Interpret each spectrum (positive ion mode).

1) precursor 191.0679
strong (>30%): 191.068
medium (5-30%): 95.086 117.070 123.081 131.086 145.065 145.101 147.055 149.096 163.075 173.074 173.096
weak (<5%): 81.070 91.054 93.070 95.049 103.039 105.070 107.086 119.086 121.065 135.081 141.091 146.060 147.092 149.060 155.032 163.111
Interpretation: The ion is C9H12NaO3+. Another ion of the same compound would help confirm this. Observed at 3.5 min.

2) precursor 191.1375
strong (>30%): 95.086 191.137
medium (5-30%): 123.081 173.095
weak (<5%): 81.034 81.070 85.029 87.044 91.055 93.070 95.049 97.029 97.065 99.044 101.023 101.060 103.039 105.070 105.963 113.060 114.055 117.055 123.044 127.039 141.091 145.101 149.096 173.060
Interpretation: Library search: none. No formula scored well. Observed at 1.1 min.

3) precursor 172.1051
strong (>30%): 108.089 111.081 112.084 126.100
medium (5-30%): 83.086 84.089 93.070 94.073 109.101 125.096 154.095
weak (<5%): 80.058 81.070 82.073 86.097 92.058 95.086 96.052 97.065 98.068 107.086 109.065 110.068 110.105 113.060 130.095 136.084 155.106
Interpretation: The ion is C9H15O3+. The selected precursor is its M+1 isotope peak. Observed at 4.1 min.

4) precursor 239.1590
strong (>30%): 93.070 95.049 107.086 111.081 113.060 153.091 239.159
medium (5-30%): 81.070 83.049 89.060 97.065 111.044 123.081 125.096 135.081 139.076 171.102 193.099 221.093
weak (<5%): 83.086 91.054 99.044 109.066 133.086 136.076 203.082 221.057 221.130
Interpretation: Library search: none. No formula scored well. By mass alone: 107.086 C8H11+, 93.070 C7H9+, 89.060 C4H9O2+, 81.070 C6H9+. Observed at 1.0 min.

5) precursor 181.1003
strong (>30%): 146.064 [C6H12NOS+] 164.074 [C6H14NO2S+]
medium (5-30%): 96.995 120.048 [C4H10NOS+] 134.999 138.058 [C4H12NO2S+] 145.079 [C6H13N2S+] 163.090 [C6H15N2OS+] 181.101 [precursor]
weak (<5%): 78.985 84.960 93.070 100.025 107.086 111.969 115.006 116.002 116.972 116.986 121.065 121.102 129.979 135.081 153.010 158.015 163.076 163.112 176.026
Interpretation: Likely formula C6H16N2O2S ([M+H]+, ion C6H17N2O2S+). Observed at 0.6 min.

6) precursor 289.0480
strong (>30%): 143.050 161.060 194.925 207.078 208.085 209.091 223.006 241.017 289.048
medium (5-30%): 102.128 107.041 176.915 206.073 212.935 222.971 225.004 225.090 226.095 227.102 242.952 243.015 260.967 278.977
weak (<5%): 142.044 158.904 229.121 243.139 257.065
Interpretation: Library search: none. No formula scored well. Mass differences fit SO3 to 209.091. Observed at 0.8 min.

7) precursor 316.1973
strong (>30%): 87.044 [C4H7O2+]
medium (5-30%): 131.070 [C6H11O3+] 175.097 263.150 [C12H23O6+]
weak (<5%): 86.097 89.060 95.049 113.060 130.159 157.086 170.023 171.149 199.144 199.181 217.087 235.097 253.107 263.092 281.102 298.128 299.113
Interpretation: Best ion formula, uncertain: C12H30NO8+. Observed at 3.1 min.

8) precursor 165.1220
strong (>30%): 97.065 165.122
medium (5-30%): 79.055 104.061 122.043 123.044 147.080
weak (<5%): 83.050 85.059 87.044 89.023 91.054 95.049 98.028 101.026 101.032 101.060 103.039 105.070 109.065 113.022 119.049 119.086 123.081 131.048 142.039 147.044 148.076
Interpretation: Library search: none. No formula scored well. Observed at 0.9 min.

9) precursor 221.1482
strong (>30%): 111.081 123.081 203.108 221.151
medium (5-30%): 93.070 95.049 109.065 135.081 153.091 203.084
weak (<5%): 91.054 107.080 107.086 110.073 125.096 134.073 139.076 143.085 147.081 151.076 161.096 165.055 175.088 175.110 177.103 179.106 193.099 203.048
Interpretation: The ion at 111.081 would be the monomer if this is a proton-bound dimer. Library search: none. No formula scored well. Observed at 2.1 min.

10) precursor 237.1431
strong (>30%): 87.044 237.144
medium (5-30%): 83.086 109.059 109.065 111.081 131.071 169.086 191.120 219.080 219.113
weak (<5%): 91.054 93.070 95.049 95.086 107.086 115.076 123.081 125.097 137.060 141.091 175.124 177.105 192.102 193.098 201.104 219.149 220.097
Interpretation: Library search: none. No formula scored well. By mass alone: 131.071 C6H11O3+, 87.044 C4H7O2+, 83.086 C6H11+. Observed at 2.3 min.

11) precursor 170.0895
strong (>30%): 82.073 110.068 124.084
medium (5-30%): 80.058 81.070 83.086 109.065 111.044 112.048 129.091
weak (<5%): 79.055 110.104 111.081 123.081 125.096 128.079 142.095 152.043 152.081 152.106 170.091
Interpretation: The ion is C9H13O3+. The selected precursor is its M+1 isotope peak. Observed at 4.2 min.

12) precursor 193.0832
strong (>30%): 83.049 [C5H7O+] 125.096 [C8H13O+] 193.084 [precursor]
medium (5-30%): 79.055 [C6H7+] 91.054 [C7H7+] 93.070 [C7H9+] 100.039 105.070 [C8H9+] 107.086 [C8H11+] 109.065 [C7H9O+] 109.101 [C8H13+] 119.086 [C9H11+] 123.081 133.065 [C9H9O+] 133.101 135.080 [C9H11O+] 147.081 147.117 148.076 151.076 [C9H11O2+] 151.112 152.017 165.091 175.075 175.112
weak (<5%): 81.070 [C6H9+] 95.049 [C6H7O+] 121.101
Interpretation: Likely formula C9H14O3 ([M+Na]+, ion C9H14NaO3+). Observed at 4.2 min.

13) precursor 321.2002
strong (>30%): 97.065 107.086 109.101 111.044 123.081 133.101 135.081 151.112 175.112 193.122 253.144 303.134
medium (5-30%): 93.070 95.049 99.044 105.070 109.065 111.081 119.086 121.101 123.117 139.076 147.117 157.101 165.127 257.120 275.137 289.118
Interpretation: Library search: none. No formula scored well. By mass alone: 165.127 C11H17O+, 157.101 C12H13+, 151.112 C10H15O+, 147.117 C11H15+, 135.081 C9H11O+, 133.101 C10H13+, 123.117 C9H15+, 119.086 C9H11+, 111.081 C7H11O+, 111.044 C6H7O2+, 109.101 C8H13+, 109.065 C7H9O+, 107.086 C8H11+, 105.070 C8H9+, 99.044 C5H7O2+, 97.065 C6H9O+, 95.049 C6H7O+, 93.070 C7H9+. Observed at 3.7 min.

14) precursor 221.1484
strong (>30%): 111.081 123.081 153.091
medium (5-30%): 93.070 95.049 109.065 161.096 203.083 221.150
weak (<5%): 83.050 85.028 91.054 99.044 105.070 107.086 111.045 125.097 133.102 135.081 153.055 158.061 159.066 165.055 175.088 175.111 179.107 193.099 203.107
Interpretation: The ion at 111.081 would be the monomer if this is a proton-bound dimer. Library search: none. No formula scored well. Observed at 1.2 min.

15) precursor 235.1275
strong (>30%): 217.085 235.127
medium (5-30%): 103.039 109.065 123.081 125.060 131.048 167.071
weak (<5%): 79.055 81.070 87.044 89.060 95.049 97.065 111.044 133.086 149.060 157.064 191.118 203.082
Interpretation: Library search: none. No formula scored well. By mass alone: 103.039 C4H7O3+. Observed at 2.1 min.

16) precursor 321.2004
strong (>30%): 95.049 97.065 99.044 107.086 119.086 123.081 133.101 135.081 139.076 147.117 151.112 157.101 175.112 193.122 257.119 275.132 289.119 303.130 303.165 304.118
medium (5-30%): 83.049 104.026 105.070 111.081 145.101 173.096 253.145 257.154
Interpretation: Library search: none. No formula scored well. By mass alone: 157.101 C12H13+, 151.112 C10H15O+, 147.117 C11H15+, 145.101 C11H13+, 135.081 C9H11O+, 133.101 C10H13+, 119.086 C9H11+, 111.081 C7H11O+, 107.086 C8H11+, 105.070 C8H9+, 99.044 C5H7O2+, 97.065 C6H9O+, 95.049 C6H7O+, 83.049 C5H7O+. Observed at 4.1 min.

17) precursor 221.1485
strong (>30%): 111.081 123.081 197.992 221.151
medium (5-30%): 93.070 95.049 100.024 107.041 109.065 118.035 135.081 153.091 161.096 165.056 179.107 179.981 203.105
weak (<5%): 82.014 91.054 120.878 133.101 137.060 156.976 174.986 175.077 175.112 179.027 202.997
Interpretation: The ion at 111.081 would be the monomer if this is a proton-bound dimer. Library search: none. No formula scored well. Observed at 0.7 min.

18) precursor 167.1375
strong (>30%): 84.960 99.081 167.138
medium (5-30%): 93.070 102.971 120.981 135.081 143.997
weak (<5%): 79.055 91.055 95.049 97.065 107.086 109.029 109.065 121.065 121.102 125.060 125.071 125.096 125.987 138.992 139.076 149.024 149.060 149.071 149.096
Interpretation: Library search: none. No formula scored well. Observed at 1.2 min.

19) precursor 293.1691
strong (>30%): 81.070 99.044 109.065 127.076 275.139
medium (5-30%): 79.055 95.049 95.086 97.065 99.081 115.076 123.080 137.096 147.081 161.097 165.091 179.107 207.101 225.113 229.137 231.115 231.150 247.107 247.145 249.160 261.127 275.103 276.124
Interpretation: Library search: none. No formula scored well. By mass alone: 137.096 C9H13O+, 127.076 C7H11O2+, 115.076 C6H11O2+, 109.065 C7H9O+, 99.081 C6H11O+, 99.044 C5H7O2+, 97.065 C6H9O+, 95.086 C7H11+, 95.049 C6H7O+, 81.070 C6H9+, 79.055 C6H7+. Observed at 3.0 min.

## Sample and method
Source given for the study: environmental samples
Acquired on: Q Exactive
Material: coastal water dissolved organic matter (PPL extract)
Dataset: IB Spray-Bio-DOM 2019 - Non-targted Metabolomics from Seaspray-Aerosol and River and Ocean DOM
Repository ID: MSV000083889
